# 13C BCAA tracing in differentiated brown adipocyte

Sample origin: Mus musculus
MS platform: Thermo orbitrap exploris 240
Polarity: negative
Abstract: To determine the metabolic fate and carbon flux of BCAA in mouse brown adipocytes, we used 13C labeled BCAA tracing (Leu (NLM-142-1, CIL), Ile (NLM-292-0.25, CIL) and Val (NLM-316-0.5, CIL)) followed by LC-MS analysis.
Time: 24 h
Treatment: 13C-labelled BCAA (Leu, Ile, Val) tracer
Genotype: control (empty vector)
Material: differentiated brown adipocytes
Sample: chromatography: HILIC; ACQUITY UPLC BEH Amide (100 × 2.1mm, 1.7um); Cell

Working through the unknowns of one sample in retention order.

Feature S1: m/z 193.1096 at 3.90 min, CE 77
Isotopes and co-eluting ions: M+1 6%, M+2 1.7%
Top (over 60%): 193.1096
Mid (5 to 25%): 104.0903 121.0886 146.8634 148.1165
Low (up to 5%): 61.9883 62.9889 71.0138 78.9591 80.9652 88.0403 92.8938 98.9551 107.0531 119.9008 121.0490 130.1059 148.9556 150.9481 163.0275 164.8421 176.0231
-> No confident formula. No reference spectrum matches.

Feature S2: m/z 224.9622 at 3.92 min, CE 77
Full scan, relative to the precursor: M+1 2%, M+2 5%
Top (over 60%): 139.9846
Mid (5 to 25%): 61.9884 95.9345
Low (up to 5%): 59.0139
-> Reads as inorganic or metal-containing ion.

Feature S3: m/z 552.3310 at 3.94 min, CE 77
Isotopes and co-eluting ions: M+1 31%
Top (over 60%): 255.2330 [C16H31O2-]
Mid (5 to 25%): 59.0139 [C2H3O2-] 78.9590 [O3P-] 224.0694 [C7H15NO5P-] 480.3093 [C23H47NO7P- (C3H4O2 lost)]
Low (up to 5%): 152.9958 168.0432 242.0798 256.2365
-> A weak lead: PC 18:0;O, C26H52NO9P, [M-H]-.

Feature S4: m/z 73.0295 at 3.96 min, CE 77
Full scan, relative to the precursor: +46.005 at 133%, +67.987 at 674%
Top (over 60%): 73.0295 [C3H5O2- (precursor)]
Mid (5 to 25%): 44.9982 [CHO2- (C2H4 lost)]
Low (up to 5%): 51.1014 53.7354 64.1676 65.5142
-> The ion is C3H5O2-. This scan alone may not settle the call.
Chance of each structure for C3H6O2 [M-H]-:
propionate, CCC(=O)O (14%)
Hydroxyacetone, CC(=O)CO (8%)
other (78%)

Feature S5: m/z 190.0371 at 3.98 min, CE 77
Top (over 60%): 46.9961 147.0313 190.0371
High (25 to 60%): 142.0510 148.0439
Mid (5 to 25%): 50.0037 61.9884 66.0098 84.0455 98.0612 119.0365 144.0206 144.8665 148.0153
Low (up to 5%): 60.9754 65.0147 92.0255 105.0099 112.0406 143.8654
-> Likely formula C7H5N5O2 ([M-H]-, ion C7H4N5O2-). The spectrum may be mixed.

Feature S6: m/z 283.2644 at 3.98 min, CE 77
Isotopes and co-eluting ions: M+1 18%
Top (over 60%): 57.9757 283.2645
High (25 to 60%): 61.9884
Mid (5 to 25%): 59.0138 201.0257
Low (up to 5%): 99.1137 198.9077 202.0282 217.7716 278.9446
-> The ion is C18H35O2-.

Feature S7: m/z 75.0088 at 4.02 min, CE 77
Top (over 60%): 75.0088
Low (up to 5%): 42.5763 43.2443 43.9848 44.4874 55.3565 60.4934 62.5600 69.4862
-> The ion is C2H3O3-. This scan alone may not settle the call.

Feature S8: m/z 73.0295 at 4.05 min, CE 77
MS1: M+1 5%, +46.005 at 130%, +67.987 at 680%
Top (over 60%): 73.0295 [C3H5O2- (precursor)]
Low (up to 5%): 44.9982 [CHO2- (C2H4 lost)] 49.8983 51.4297 61.2073
-> The ion is C3H5O2-. This scan alone may not settle the call.
Chance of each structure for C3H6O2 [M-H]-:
propionate, CCC(=O)O (26%)
other (74%)

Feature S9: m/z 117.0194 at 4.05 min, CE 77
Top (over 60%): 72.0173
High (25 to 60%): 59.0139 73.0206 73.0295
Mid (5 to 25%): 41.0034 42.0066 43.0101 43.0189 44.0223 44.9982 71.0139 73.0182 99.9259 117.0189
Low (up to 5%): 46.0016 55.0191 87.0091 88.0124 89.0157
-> Precursor loses CO2 to 73.0295. By mass alone: 73.0295 C3H5O2-, 71.0139 C3H3O2-, 59.0139 C2H3O2-, 43.0189 C2H3O-, 41.0034 C2HO-. No confident formula. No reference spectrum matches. The spectrum may be mixed.

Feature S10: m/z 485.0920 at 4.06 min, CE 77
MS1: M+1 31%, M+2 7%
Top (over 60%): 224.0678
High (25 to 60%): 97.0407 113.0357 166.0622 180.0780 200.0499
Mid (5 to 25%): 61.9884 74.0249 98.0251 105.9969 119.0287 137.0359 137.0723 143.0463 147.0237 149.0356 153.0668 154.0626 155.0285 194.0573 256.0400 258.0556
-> Likely magnesium adduct ion: MgC17H22N4O9Cl-.

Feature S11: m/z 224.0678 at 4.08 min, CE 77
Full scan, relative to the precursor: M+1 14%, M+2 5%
Top (over 60%): 78.9590 113.0358 [C4H5N2O2-]
High (25 to 60%): 61.9884 99.0565 [C4H7N2O-] 137.0723 [C7H9N2O- (C2HNO3 lost)] 152.9959 180.0782 [C8H10N3O2- (CO2 lost)]
Mid (5 to 25%): 59.0139 [C2H3O2-] 66.0350 [C4H4N-] 70.0300 [C3H4NO-] 74.0248 [C2H4NO2-] 82.9354 96.1352 97.0409 [C4H5N2O-] 122.9758 123.9023 125.9000 126.9052 143.0463 [C5H7N2O3- (C4H3NO lost)] 149.0360 [C7H5N2O2- (C2H5NO2 lost)] 153.0672 [C7H9N2O2- (C2HNO2 lost)] 224.0686 [C9H10N3O4- (precursor)]
-> The ion is C9H10N3O4-. Likely class: Carboxylic acids and derivatives. This scan alone may not settle the call.

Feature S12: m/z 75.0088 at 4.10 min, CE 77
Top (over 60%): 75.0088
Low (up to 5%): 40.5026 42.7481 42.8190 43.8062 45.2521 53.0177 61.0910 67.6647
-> The ion is C2H3O3-. This scan alone may not settle the call.

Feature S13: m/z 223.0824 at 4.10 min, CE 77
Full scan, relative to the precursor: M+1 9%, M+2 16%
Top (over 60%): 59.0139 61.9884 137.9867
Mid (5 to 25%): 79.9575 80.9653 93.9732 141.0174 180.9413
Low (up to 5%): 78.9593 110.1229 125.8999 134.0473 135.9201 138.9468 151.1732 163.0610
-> Best ion formula, uncertain: C8H15O7-. Some main peaks are unassigned, so the spectrum may be mixed.

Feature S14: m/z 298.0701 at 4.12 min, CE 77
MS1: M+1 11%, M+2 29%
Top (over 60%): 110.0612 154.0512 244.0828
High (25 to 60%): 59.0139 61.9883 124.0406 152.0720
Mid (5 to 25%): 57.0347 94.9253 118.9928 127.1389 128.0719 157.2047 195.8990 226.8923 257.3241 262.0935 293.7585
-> By mass alone: 154.0512 C7H8NO3-, 152.0720 C8H10NO2-, 128.0719 C6H10NO2-, 124.0406 C6H6NO2-, 110.0612 C6H8NO-, 59.0139 C2H3O2-, 57.0347 C3H5O-. Formula candidates: C10H17ClNO7- 0.23. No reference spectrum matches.

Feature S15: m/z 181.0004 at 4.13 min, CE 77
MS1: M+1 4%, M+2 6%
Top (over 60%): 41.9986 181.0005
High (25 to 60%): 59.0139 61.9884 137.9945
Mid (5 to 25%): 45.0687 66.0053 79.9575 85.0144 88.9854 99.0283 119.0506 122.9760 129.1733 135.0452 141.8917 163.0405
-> Precursor loses HNCO to 137.9945. By mass alone: 59.0139 C2H3O2-. No confident formula. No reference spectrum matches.
